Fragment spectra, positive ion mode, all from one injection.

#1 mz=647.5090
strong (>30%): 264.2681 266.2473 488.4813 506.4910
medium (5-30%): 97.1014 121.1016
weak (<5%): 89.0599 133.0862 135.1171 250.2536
A weak lead: PE-Cer 33:1;O2, C35H71N2O6P, [M+H]+. It comes off at 10.8 min.
Peak assignments: 97.1014 = C7H13+; 121.1016 = C9H13+; 135.1171 = C10H15+; 264.2681 = C18H34N+; 266.2473 = C17H32NO+; 488.4813 = C33H62NO+; 506.4910 = C33H64NO2+

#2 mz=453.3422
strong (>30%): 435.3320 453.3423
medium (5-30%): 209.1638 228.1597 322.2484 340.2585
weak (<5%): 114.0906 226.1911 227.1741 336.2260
Tentatively O=C1CCCCCNC(=O)CCCCCNC(=O)CCCCCNC(=O)CCCCCN1 (C24H44N4O4, [M+H]+). It comes off at 11.1 min.
Peak assignments: 209.1638 = C12H21N2O+; 226.1911 = C12H24N3O+; 228.1597 = C12H22NO3+; 322.2484 = C18H32N3O2+; 340.2585 = C18H34N3O3+; 435.3320 = C24H43N4O3+ loss of H2O; 453.3423 = C24H45N4O4+ (precursor)
Candidates for C24H44N4O4 [M+H]+, with the chance of each: O=C1CCCCCNC(=O)CCCCCNC(=O)CCCCCNC(=O)CCCCCN1 52%; other 48%

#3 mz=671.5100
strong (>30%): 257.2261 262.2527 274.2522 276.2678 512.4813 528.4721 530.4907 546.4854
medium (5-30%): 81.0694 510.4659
Probably PE-Cer 35:3;O2, C37H71N2O6P, as [M+H]+. It comes off at 11.3 min.
Peak assignments: 81.0694 = C6H9+; 257.2261 = C19H29+; 262.2527 = C18H32N+; 274.2522 = C19H32N+; 276.2678 = C19H34N+; 510.4659 = C35H60NO+; 512.4813 = C35H62NO+; 530.4907 = C35H64NO2+; 546.4854 = C35H64NO3+

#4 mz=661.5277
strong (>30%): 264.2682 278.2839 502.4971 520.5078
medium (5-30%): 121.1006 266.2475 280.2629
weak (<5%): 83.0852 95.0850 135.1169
Probably PE-Cer 34:1;O2, C36H73N2O6P, as [M+H]+. It comes off at 11.4 min.
Peak assignments: 83.0852 = C6H11+; 95.0850 = C7H11+; 121.1006 = C9H13+; 135.1169 = C10H15+; 264.2682 = C18H34N+; 266.2475 = C17H32NO+; 278.2839 = C19H36N+; 280.2629 = C18H34NO+; 502.4971 = C34H64NO+; 520.5078 = C34H66NO2+

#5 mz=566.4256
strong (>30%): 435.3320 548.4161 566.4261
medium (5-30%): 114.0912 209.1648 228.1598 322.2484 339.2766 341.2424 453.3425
C30H56N5O5+; most likely C30H55N5O5 as [M+H]+. No structure assigned. It comes off at 11.4 min.
Peak assignments: 114.0912 = C6H12NO+; 209.1648 = C12H21N2O+; 228.1598 = C12H22NO3+; 322.2484 = C18H32N3O2+; 341.2424 = C18H33N2O4+; 435.3320 = C24H43N4O3+; 453.3425 = C24H45N4O4+; 548.4161 = C30H54N5O4+ loss of H2O; 566.4261 = C30H56N5O5+ (precursor)
Candidates for C30H55N5O5 [M+H]+, with the chance of each: O=C1CCCCCNC(=O)CCCCCNC(=O)CCCCCNC(=O)CCCCCNC(=O)CCCCCN1 39%; other 61%

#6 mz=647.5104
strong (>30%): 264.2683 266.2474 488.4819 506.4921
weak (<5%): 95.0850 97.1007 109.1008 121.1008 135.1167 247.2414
A weak lead: PE-Cer 33:1;O2, C35H71N2O6P, [M+H]+. It comes off at 11.5 min.
Peak assignments: 121.1008 = C9H13+; 264.2683 = C18H34N+; 266.2474 = C17H32NO+; 488.4819 = C33H62NO+; 506.4921 = C33H64NO2+

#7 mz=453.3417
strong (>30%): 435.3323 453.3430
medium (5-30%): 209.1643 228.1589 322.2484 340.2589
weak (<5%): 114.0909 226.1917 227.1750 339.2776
Tentatively O=C1CCCCCNC(=O)CCCCCNC(=O)CCCCCNC(=O)CCCCCN1 (C24H44N4O4, [M+H]+). Likely class: Lactams. It comes off at 11.7 min.
Peak assignments: 209.1643 = C12H21N2O+; 226.1917 = C12H24N3O+; 228.1589 = C12H22NO3+; 322.2484 = C18H32N3O2+; 340.2589 = C18H34N3O3+; 435.3323 = C24H43N4O3+ loss of H2O; 453.3430 = C24H45N4O4+ (precursor)
Candidates for C24H44N4O4 [M+H]+, with the chance of each: O=C1CCCCCNC(=O)CCCCCNC(=O)CCCCCNC(=O)CCCCCN1 52%; other 48%

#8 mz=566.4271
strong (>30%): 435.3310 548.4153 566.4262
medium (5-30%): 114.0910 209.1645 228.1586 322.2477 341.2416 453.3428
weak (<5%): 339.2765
C30H56N5O5+; most likely C30H55N5O5 as [M+H]+. No structure assigned. It comes off at 11.8 min.
Peak assignments: 114.0910 = C6H12NO+; 209.1645 = C12H21N2O+; 228.1586 = C12H22NO3+; 322.2477 = C18H32N3O2+; 341.2416 = C18H33N2O4+; 435.3310 = C24H43N4O3+; 453.3428 = C24H45N4O4+; 548.4153 = C30H54N5O4+ loss of H2O; 566.4262 = C30H56N5O5+ (precursor)
Candidates for C30H55N5O5 [M+H]+, with the chance of each: O=C1CCCCCNC(=O)CCCCCNC(=O)CCCCCNC(=O)CCCCCNC(=O)CCCCCN1 51%; other 49%

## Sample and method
Instrument: LTQ Orbitrap Elite
Run type: pooled QC
Study: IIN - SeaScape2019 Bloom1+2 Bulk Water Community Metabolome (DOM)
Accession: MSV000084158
